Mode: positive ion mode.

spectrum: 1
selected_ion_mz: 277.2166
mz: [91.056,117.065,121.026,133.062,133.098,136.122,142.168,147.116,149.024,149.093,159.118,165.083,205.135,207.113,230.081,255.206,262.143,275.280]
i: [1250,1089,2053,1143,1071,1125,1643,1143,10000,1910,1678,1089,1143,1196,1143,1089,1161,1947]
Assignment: Ion formula probably C18H29O2+. Some main peaks are unassigned, so the spectrum may be mixed. RT 9.9 min.

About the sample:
Organism: Homo sapiens
Acquired on: maXis
Study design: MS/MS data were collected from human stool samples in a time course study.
Material: stool
Method: maXis instrument, MS/MS
Study: Human Stool Study from Human Stool
Repository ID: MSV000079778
